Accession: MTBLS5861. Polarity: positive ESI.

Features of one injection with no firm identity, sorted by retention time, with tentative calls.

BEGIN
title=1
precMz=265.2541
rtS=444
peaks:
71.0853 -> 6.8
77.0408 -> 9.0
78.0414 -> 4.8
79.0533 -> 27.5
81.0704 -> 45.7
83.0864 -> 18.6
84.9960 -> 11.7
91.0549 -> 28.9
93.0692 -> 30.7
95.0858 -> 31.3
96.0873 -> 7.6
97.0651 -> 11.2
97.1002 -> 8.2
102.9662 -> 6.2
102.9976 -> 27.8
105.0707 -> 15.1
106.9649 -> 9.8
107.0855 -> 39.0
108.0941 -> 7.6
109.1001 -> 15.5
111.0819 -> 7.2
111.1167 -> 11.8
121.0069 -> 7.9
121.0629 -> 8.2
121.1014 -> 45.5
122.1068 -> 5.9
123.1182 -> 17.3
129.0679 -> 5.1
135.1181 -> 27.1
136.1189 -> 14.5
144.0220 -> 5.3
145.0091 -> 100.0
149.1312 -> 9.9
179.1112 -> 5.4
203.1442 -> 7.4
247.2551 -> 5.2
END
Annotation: Best ion formula, uncertain: C18H33O+.
Peak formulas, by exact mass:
  71.0853 C5H11+ (C13H22O lost)
  81.0704 C6H9+ (C12H24O lost)
  83.0864 C6H11+ (C12H22O lost)
  91.0549 C7H7+ (C11H26O lost)
  93.0692 C7H9+ (C11H24O lost)
  95.0858 C7H11+ (C11H22O lost)
  97.0651 C6H9O+ (C12H24 lost)
  105.0707 C8H9+ (C10H24O lost)
  107.0855 C8H11+ (C10H22O lost)
  111.0819 C7H11O+ (C11H22 lost)
  111.1167 C8H15+ (C10H18O lost)
  121.1014 C9H13+ (C9H20O lost)
  123.1182 C9H15+ (C9H18O lost)
  135.1181 C10H15+ (C8H18O lost)

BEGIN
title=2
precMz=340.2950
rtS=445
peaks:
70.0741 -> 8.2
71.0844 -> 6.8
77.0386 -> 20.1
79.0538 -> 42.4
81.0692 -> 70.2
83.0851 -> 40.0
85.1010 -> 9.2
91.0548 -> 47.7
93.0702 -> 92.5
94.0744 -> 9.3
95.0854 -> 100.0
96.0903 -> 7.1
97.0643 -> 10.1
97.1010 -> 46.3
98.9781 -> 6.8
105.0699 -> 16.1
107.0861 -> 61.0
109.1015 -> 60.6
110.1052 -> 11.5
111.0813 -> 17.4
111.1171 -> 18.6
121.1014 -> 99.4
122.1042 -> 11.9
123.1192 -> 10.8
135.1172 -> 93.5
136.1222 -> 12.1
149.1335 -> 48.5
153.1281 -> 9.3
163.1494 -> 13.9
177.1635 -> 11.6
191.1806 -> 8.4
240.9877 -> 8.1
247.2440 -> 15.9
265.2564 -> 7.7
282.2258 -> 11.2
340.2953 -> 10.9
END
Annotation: A weak lead: MG 18:1, C21H40O4, [M+H-H2O]+. The selected precursor is its M+1 isotope peak.

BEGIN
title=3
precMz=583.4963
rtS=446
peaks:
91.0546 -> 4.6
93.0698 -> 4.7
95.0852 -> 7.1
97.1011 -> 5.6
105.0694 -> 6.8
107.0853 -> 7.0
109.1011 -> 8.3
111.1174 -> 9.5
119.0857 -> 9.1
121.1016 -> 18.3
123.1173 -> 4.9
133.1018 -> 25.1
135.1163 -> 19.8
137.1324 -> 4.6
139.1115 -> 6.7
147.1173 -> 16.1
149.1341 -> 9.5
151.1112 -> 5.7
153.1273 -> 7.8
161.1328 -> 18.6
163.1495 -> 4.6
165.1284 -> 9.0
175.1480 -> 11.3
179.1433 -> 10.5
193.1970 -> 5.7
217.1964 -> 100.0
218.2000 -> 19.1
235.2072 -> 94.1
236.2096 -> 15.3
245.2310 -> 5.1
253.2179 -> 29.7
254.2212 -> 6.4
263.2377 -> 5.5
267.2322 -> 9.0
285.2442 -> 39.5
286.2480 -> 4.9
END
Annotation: Ranked ion formulas (unconfirmed): C35H67O6+ (91% of fragment height). Top candidate: [M+H]+ of C35H66O6. If C35H67O6+: peaks explained: 285.2442 C17H33O3+, 267.2322 C17H31O2+, 263.2377 C18H31O+, 253.2179 C16H29O2+, 235.2072 C16H27O+, 217.1964 C16H25+, 193.1970 C14H25+, 179.1433 C12H19O+, 175.1480 C13H19+, 165.1284 C11H17O+, 163.1495 C12H19+, 161.1328 C12H17+, 153.1273 C10H17O+, 151.1112 C10H15O+, 149.1341 C11H17+, 147.1173 C11H15+, 139.1115 C9H15O+, 137.1324 C10H17+, 135.1163 C10H15+, 133.1018 C10H13+, 123.1173 C9H15+, 121.1016 C9H13+, 119.0857 C9H11+, 111.1174 C8H15+, 109.1011 C8H13+, 107.0853 C8H11+, 105.0694 C8H9+, 97.1011 C7H13+, 95.0852 C7H11+, 93.0698 C7H9+, 91.0546 C7H7+.

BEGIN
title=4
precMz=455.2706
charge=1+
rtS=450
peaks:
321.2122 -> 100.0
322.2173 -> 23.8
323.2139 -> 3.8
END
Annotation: The ion is C28H36N2NaO2+. Another ion of the same compound would help confirm this. Some main peaks are unassigned, so the spectrum may be mixed.

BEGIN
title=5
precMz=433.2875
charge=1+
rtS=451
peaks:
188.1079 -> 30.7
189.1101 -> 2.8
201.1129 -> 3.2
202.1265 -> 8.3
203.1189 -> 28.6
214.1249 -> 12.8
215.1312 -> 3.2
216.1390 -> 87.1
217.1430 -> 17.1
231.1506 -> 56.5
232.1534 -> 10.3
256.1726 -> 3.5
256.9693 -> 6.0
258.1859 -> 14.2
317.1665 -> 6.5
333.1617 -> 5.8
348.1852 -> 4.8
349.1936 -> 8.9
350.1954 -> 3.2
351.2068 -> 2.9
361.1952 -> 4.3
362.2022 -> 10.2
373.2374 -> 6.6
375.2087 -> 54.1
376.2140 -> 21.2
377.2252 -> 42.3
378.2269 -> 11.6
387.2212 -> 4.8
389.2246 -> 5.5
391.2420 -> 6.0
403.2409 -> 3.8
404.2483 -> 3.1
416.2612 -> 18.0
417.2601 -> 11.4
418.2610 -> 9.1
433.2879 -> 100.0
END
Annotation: Likely CCOc1ccc2c(c1)C(C)=CC(C)(C)N2c1cc(OCC)cc2c1NC(C)(C)C=C2C (C28H36N2O2, [M+H]+).
Peak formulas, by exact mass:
  188.1079 C12H14NO+
  203.1189 C12H15N2O+
  216.1390 C14H18NO+
  231.1506 C14H19N2O+
  258.1859 C17H24NO+ (C11H13NO lost)
  317.1665 C21H21N2O+ (C7H16O lost)
  333.1617 C21H21N2O2+ (C7H16 lost)
  349.1936 C22H25N2O2+ (C6H12 lost)
  362.2022 C23H26N2O2+•
  375.2087 C24H27N2O2+ (C4H10 lost)
  377.2252 C24H29N2O2+ (C4H8 lost)
  389.2246 C25H29N2O2+ (C3H8 lost)
  391.2420 C25H31N2O2+ (C3H6 lost)
  403.2409 C26H31N2O2+ (C2H6 lost)
  416.2612 C28H34NO2+ (NH3 lost)
  418.2610 C27H34N2O2+•
  433.2879 precursor
Chance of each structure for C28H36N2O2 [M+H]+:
  72% CCOc1ccc2c(c1)C(C)=CC(C)(C)N2c1cc(OCC)cc2c1NC(C)(C)C=C2C
  28% none of these

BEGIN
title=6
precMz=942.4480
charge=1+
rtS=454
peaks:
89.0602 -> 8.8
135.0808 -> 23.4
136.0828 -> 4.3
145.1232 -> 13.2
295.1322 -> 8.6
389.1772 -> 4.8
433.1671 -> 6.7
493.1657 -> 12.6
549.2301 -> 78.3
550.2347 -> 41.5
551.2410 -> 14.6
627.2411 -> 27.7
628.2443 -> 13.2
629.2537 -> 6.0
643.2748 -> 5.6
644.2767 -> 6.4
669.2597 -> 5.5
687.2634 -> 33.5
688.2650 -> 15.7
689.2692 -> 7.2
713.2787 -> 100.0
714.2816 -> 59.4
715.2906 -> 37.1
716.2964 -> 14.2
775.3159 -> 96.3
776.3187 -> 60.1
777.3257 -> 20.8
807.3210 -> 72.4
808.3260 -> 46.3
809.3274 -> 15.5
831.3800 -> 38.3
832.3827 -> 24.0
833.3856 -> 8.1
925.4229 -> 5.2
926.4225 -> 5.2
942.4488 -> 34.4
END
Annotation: Small ions: 145.1232 C8H17O2+, 89.0602 C4H9O2+.

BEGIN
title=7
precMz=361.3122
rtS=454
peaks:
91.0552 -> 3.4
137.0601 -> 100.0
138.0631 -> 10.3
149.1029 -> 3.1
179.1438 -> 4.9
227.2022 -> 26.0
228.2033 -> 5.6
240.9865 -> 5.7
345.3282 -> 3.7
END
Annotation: Ranked ion formulas (unconfirmed): C24H41O2+ (57% of fragment height). If C24H41O2+: assigned ions: 227.2022 C14H27O2+, 179.1438 C12H19O+, 137.0601 C8H9O2+.

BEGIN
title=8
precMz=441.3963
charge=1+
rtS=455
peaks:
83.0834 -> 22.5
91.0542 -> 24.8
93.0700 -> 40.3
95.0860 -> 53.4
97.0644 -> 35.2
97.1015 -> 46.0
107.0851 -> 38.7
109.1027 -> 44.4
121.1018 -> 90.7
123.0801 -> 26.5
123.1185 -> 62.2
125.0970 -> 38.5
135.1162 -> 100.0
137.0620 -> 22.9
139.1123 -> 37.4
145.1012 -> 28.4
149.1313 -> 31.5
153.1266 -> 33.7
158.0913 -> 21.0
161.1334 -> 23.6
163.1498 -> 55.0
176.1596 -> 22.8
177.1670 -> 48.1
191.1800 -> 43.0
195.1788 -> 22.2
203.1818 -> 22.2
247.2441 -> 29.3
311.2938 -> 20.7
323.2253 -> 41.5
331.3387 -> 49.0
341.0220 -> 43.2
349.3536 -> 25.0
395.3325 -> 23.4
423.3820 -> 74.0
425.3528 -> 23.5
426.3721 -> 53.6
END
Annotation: Small ions: 163.1498 C12H19+, 161.1334 C12H17+, 145.1012 C11H13+, 125.0970 C8H13O+, 121.1018 C9H13+, 97.1015 C7H13+, 95.0860 C7H11+, 93.0700 C7H9+, 91.0542 C7H7+.
